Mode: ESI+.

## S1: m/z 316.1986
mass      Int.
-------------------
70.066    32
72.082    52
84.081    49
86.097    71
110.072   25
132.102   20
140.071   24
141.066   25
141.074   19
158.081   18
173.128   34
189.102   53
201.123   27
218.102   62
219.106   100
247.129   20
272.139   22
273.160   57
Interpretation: Likely formula C13H25N5O4 ([M+H]+, ion C13H26N5O4+). Likely class: Carboxylic acids and derivatives. This scan alone may not settle the call. Estimated probability 0.90. Observed at 6.1 min.
Assigned peaks: 201.123: C9H17N2O3+ | 189.102: C11H13N2O+ | 173.128: C8H17N2O2+ | 158.081: C7H12NO3+ | 141.066: C6H9N2O2+ | 140.071: C7H10NO2+ | 132.102: C6H14NO2+ | 110.072: C5H8N3+ | 86.097: C5H12N+ | 84.081: C5H10N+ | 72.082: C4H10N+ | 70.066: C4H8N+

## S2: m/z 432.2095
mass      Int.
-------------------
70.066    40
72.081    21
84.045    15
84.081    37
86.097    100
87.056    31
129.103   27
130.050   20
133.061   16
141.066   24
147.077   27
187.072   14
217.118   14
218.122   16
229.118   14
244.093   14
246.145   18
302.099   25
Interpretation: Small ions: 147.077 C5H11N2O3+, 141.066 C6H9N2O2+, 130.050 C5H8NO3+, 129.103 C6H13N2O+, 87.056 C3H7N2O+, 86.097 C5H12N+, 84.081 C5H10N+, 84.045 C4H6NO+. Possible markers: 86.097 (leucine or isoleucine immonium), 84.081 (lysine or pipecolate immonium), 84.045 (glutamate or glutamine fragment). No confident formula. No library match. Observed at 6.3 min.

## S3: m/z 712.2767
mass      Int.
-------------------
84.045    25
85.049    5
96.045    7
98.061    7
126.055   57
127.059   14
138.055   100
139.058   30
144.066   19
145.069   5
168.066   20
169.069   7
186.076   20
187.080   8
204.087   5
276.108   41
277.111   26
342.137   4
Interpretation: Small ions: 168.066 C8H10NO3+, 144.066 C6H10NO3+, 138.055 C7H8NO2+, 126.055 C6H8NO2+, 98.061 C5H8NO+, 96.045 C5H6NO+. No confident formula. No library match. Observed at 6.2 min.

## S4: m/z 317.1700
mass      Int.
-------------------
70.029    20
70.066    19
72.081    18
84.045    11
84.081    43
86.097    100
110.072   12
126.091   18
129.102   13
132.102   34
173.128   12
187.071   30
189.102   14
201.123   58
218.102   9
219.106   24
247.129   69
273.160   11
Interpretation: Small ions: 173.128 C8H17N2O2+, 132.102 C6H14NO2+, 129.102 C6H13N2O+, 126.091 C7H12NO+, 110.072 C5H8N3+, 86.097 C5H12N+, 84.081 C5H10N+, 84.045 C4H6NO+. Possible markers: 86.097 (leucine or isoleucine immonium), 84.081 (lysine or pipecolate immonium). Tentative formulas, best first: C14H25N2O6+ (71% of fragment height). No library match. Observed at 6.3 min.

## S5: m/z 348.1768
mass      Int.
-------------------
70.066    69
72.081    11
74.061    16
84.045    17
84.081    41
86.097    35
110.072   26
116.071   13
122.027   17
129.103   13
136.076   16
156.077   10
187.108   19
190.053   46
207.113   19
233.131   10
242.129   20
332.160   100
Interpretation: Ion formula probably C14H26N3O7+. This scan alone may not settle the call. Estimated probability 0.76. Observed at 6.3 min.
Assigned peaks: 207.113: C11H15N2O2+ | 187.108: C8H15N2O3+ | 156.077: C6H10N3O2+ | 136.076: C8H10NO+ | 129.103: C6H13N2O+ | 116.071: C5H10NO2+ | 110.072: C5H8N3+ | 86.097: C5H12N+ | 84.081: C5H10N+ | 84.045: C4H6NO+ | 74.061: C3H8NO+ | 72.081: C4H10N+ | 70.066: C4H8N+

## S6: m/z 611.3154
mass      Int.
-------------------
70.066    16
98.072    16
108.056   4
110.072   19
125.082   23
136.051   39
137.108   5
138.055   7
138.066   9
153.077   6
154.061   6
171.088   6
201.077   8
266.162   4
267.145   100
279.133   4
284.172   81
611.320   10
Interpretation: Small ions: 171.088 C6H11N4O2+, 153.077 C6H9N4O+, 138.066 C6H8N3O+, 138.055 C7H8NO2+, 137.108 C8H13N2+, 125.082 C5H9N4+, 110.072 C5H8N3+, 98.072 C4H8N3+. Possible markers: 110.072 (histidine immonium). No confident formula. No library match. Observed at 6.3 min.

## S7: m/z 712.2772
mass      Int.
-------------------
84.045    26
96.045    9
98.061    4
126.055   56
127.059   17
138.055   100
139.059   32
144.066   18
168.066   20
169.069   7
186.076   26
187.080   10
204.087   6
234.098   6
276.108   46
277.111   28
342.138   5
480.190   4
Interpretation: Small ions: 168.066 C8H10NO3+, 144.066 C6H10NO3+, 138.055 C7H8NO2+, 126.055 C6H8NO2+, 96.045 C5H6NO+, 84.045 C4H6NO+. Possible markers: 84.045 (glutamate or glutamine fragment). No confident formula. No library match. Observed at 6.1 min.

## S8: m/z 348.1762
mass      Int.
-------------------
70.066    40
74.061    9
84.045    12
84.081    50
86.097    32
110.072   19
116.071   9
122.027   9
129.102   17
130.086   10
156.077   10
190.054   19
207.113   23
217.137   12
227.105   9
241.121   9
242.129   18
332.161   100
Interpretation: Ion formula probably C14H26N3O7+. This scan alone may not settle the call. Estimated probability 0.76. Observed at 6.2 min.
Assigned peaks: 207.113: C11H15N2O2+ | 156.077: C6H10N3O2+ | 130.086: C6H12NO2+ | 129.102: C6H13N2O+ | 116.071: C5H10NO2+ | 110.072: C5H8N3+ | 86.097: C5H12N+ | 84.081: C5H10N+ | 84.045: C4H6NO+ | 74.061: C3H8NO+ | 70.066: C4H8N+

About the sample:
Species: Streptomyces cattleya
Instrument: Q Exactive
Extract: methanol
Genotype: wild type
Medium: R5A
Data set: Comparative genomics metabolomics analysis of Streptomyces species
